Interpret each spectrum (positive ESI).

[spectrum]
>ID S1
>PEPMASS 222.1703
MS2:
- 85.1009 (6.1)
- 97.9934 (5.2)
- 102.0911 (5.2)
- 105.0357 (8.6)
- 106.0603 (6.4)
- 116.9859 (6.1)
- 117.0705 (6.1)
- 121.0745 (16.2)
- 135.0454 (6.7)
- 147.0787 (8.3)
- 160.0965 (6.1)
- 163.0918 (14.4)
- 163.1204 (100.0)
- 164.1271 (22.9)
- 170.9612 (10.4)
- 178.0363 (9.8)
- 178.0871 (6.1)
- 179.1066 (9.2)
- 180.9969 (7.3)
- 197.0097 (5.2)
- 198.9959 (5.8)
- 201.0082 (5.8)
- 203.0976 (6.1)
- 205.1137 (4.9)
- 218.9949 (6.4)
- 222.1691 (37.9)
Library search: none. Tentative formulas, best first: C10H24NO4+ (score 0.19, explains 34%). Low-mass fragments fit 164.1271 C7H18NO3+, 85.1009 C6H13+. It comes off at 107 s.

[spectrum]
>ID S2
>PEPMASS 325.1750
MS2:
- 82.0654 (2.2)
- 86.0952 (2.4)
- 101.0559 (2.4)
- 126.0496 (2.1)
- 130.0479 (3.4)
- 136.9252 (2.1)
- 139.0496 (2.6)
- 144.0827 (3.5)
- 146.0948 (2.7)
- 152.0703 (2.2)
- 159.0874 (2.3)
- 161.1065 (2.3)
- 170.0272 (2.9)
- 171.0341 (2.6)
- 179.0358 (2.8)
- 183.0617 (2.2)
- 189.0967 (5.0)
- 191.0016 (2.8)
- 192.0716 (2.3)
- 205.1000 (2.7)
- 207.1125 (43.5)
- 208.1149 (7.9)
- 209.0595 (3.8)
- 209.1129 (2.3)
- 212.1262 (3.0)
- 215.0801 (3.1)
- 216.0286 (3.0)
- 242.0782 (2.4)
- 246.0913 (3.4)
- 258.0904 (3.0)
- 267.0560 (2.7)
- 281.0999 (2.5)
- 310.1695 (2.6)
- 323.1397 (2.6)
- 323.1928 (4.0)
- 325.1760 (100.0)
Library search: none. Formula: undetermined. Low-mass fragments fit 161.1065 C10H13N2+, 139.0496 C6H7N2O2+, 82.0654 C5H8N+. It comes off at 107 s.

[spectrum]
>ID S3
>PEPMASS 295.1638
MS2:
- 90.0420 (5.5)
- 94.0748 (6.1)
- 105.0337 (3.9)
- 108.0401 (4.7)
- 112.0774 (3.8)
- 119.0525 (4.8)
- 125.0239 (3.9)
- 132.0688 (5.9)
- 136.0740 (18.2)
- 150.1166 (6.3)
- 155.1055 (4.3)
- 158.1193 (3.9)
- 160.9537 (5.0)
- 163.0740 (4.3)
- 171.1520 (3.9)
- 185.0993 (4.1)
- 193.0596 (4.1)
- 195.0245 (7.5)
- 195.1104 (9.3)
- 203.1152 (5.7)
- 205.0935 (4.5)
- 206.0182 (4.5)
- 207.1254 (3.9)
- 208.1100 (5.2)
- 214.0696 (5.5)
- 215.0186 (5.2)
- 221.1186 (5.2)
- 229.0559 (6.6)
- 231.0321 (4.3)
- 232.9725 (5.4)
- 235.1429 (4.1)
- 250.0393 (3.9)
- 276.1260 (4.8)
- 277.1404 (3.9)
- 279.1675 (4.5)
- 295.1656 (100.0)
Best ion formula, uncertain: C15H23N2O4+. A better scan would help confirm this. It comes off at 109 s.

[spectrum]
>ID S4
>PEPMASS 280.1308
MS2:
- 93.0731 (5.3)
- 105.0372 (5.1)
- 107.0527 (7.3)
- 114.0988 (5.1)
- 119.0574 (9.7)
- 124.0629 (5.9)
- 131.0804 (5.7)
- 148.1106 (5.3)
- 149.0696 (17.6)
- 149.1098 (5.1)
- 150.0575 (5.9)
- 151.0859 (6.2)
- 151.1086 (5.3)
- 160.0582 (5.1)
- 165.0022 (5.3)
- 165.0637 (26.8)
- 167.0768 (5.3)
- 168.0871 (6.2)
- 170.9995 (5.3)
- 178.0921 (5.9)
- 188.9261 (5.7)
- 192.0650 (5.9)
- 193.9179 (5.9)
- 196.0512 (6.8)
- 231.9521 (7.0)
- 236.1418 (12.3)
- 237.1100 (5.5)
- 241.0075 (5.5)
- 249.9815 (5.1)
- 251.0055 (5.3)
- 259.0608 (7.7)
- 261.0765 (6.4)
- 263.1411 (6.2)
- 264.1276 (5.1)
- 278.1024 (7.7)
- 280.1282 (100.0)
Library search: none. Formula: undetermined. Losses from the precursor: CO2 to 236.1418. It comes off at 120 s.

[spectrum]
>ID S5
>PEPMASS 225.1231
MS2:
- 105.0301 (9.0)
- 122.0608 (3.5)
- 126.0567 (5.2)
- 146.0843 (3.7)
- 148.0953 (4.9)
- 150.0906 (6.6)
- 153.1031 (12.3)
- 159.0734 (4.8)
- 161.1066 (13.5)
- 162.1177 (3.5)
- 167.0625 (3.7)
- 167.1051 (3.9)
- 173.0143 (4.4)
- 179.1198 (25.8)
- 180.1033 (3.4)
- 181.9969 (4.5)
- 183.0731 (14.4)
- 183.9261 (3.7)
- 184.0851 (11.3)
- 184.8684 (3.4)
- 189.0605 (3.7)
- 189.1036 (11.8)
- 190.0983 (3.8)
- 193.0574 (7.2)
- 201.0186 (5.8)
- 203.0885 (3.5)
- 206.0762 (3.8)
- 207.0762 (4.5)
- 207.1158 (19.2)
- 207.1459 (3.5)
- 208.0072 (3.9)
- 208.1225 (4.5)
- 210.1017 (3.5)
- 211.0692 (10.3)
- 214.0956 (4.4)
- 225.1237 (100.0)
Best ion formula, uncertain: C11H17N2O3+. It comes off at 121 s.

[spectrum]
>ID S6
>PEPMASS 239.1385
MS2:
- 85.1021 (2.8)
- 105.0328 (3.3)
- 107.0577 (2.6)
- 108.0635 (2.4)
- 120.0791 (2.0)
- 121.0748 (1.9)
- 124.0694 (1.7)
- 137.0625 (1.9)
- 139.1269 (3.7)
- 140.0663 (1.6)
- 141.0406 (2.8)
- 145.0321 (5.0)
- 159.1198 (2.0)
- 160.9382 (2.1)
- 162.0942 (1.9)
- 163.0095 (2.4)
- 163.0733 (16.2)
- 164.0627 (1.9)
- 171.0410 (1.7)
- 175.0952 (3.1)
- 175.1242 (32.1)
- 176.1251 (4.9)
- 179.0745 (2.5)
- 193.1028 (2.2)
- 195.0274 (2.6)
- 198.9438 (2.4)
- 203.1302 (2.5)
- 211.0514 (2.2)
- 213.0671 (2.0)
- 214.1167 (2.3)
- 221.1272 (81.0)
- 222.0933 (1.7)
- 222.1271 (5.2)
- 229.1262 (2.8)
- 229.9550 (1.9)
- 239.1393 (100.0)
Ion formula C12H19N2O3+; adduct and structure open. A better scan would help confirm this. It comes off at 121 s.
Peaks: 239.1393 C12H19N2O3+ precursor; 221.1272 C12H17N2O2+ (H2O lost); 105.0328 C7H5O+ (C5H14N2O2 lost)

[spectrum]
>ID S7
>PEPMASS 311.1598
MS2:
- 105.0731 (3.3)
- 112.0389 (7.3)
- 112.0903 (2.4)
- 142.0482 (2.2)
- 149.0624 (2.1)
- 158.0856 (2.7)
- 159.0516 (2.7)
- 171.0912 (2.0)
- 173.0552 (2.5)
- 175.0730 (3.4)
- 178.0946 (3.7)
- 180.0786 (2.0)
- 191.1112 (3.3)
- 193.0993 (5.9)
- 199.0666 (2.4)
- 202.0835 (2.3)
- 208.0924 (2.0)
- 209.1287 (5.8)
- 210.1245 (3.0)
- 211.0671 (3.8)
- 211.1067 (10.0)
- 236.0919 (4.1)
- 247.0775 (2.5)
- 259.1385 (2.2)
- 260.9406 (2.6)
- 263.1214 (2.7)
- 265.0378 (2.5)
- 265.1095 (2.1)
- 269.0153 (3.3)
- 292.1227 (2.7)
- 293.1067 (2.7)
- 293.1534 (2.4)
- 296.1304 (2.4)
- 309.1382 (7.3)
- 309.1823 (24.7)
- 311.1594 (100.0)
Best ion formula, uncertain: C15H23N2O5+. The call may need more than this one scan. It comes off at 126 s.

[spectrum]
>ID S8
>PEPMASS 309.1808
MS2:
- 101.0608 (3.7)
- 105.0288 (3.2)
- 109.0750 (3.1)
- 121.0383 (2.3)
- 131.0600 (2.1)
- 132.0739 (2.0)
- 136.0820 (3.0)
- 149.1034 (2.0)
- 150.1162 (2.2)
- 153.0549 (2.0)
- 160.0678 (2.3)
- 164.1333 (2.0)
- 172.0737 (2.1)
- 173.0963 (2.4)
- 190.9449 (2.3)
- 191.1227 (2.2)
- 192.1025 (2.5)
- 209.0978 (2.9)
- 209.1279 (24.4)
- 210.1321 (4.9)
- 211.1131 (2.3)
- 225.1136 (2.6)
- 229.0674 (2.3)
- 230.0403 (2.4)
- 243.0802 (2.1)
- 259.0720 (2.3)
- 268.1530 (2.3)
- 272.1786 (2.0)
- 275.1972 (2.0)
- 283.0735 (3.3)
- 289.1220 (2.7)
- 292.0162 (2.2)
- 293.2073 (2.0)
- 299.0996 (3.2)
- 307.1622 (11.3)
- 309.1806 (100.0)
C16H25N2O4+; most likely C16H24N2O4 as [M+H]+. No structure assigned. It comes off at 129 s.
Chance of each structure for C16H24N2O4 [M+H]+: COCC(NC(=O)OC(C)(C)C)C(=O)NCc1ccccc1: 0.11; none of these: 0.89
Peaks: 309.1806 C16H25N2O4+ precursor; 268.1530 C14H22NO4+ (C2H3N lost); 225.1136 C15H15NO+•; 209.1279 C11H17N2O2+ (C5H8O2 lost); 192.1025 C11H14NO2+ (C5H11NO2 lost); 173.0963 C12H13O+ (C4H12N2O3 lost); 153.0549 C8H9O3+ (C8H16N2O lost); 131.0600 C8H7N2+ (C8H18O4 lost); 109.0750 C6H9N2+; 105.0288 C2H5N2O3+

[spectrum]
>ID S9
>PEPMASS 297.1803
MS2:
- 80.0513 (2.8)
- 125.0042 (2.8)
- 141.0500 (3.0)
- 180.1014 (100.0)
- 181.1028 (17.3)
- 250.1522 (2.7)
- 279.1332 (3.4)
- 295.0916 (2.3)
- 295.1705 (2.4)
Best ion formula, uncertain: C15H25N2O4+. This ion alone may not settle the call. It comes off at 129 s.
Peaks: 180.1014 C10H14NO2+ (C5H11NO2 lost)

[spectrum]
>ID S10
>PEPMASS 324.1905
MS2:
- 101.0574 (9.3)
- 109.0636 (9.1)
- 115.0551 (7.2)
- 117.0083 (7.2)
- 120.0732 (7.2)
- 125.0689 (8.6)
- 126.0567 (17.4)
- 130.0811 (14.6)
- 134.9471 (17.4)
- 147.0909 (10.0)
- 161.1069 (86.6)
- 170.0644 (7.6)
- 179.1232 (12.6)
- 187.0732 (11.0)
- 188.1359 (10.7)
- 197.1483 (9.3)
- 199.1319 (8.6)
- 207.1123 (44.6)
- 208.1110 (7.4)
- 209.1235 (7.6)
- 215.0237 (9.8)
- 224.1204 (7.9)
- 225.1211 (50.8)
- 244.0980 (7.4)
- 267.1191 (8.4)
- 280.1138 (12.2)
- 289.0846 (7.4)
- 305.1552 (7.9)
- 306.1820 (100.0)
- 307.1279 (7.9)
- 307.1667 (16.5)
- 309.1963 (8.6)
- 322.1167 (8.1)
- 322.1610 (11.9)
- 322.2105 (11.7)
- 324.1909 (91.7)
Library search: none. Formula: undetermined. Low-mass fragments fit 161.1069 C10H13N2+, 147.0909 C9H11N2+. It comes off at 130 s.

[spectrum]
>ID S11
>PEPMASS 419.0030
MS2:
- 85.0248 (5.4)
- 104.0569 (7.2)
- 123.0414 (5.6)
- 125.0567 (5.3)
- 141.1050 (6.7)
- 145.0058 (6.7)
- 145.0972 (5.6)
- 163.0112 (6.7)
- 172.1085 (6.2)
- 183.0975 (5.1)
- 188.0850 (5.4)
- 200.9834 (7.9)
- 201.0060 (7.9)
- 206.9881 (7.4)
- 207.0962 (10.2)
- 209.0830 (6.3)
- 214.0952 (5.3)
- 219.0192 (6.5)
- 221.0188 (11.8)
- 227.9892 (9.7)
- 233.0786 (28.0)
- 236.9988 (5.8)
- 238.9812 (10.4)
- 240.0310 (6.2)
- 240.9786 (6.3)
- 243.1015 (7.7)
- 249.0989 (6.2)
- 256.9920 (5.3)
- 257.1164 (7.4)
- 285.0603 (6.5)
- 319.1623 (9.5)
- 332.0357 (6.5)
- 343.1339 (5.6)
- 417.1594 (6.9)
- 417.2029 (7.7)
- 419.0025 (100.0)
Ion formula C12H19Cl3NaO8+; adduct and structure open. A better scan would help confirm this. It comes off at 131 s.

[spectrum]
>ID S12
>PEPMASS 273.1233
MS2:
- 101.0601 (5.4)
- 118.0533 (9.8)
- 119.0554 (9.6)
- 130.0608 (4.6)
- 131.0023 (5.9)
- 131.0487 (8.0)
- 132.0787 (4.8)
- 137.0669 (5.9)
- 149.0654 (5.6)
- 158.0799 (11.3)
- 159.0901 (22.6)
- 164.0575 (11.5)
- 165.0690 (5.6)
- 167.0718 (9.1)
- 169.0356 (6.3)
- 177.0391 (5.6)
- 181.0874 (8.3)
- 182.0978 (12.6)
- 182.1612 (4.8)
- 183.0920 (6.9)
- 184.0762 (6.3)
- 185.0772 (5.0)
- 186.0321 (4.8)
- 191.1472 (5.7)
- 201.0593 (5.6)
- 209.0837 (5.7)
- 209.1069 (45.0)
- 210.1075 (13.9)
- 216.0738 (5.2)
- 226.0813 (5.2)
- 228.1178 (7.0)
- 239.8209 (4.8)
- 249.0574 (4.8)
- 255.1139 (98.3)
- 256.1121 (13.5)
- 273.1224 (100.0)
Best ion formula, uncertain: C15H17N2O3+. It comes off at 132 s.

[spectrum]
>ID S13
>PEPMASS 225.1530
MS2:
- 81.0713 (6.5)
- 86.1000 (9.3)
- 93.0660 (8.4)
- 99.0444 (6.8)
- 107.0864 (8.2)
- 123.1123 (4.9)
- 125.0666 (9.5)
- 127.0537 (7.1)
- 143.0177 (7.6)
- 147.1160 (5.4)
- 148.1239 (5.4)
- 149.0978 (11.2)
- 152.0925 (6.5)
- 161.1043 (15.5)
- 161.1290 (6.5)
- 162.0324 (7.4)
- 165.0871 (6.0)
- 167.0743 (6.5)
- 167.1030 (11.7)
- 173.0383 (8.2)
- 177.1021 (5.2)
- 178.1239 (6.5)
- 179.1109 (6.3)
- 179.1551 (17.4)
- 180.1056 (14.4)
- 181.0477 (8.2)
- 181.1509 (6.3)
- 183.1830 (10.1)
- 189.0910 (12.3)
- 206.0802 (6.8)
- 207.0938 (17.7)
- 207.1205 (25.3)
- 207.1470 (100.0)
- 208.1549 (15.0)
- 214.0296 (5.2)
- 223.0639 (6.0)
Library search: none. Formula: undetermined. It comes off at 134 s.

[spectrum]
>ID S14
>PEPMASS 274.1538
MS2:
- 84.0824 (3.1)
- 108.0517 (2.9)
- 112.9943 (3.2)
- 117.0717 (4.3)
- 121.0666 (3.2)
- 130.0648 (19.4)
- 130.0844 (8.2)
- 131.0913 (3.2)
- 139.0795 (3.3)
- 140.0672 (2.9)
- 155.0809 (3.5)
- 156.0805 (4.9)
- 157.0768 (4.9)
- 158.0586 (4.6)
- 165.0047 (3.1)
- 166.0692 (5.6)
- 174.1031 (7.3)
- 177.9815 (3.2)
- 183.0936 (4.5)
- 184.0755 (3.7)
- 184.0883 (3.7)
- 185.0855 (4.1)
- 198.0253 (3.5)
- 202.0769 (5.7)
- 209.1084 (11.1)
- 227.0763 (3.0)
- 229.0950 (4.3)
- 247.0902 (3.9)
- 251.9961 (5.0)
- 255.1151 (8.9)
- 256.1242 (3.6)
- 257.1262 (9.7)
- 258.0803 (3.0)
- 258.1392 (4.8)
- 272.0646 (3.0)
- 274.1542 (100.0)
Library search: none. Formula: undetermined. Losses from the precursor: NH3 to 257.1262, C2H7N to 229.0950. Low-mass fragments fit 156.0805 C11H10N+, 130.0648 C9H8N+. Often a marker: 130.0648 (indole methylene); isomers are possible. It comes off at 134 s.

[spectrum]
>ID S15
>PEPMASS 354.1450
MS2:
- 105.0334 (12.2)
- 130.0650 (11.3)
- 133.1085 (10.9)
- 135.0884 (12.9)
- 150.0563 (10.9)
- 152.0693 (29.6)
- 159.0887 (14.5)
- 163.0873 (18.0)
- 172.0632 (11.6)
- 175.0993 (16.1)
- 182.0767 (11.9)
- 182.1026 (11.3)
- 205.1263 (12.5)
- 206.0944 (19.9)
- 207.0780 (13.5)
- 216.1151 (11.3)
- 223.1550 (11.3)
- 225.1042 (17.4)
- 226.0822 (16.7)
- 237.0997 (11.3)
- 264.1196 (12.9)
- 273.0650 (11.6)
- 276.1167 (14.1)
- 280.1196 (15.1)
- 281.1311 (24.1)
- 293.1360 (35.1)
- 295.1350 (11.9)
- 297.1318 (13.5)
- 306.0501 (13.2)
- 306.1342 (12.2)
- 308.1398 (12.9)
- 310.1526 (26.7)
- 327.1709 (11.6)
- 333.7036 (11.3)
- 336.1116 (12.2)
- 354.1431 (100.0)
Best ion formula, uncertain: C19H20N3O4+. A better scan would help confirm this. It comes off at 139 s.

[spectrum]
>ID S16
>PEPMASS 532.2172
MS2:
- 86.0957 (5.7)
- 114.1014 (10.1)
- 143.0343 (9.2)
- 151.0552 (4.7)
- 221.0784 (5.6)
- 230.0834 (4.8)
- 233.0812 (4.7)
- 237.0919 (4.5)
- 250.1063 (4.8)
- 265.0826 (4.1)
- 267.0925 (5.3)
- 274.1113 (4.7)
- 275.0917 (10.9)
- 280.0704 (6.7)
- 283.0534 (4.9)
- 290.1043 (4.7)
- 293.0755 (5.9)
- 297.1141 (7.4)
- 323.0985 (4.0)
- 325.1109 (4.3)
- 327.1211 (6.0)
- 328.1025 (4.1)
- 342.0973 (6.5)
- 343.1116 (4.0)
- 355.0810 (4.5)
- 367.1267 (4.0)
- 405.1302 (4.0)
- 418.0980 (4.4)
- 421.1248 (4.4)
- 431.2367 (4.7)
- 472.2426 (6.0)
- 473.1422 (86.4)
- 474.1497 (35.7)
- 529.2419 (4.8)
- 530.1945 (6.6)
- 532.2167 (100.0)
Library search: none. Formula: undetermined. Losses from the precursor: C3H9N to 473.1422. Low-mass fragments fit 86.0957 C5H12N+. It comes off at 140 s.

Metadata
Organism: Homo sapiens
Instrument: maXis
This injection: material: feces
Data set: Danone fermentation study
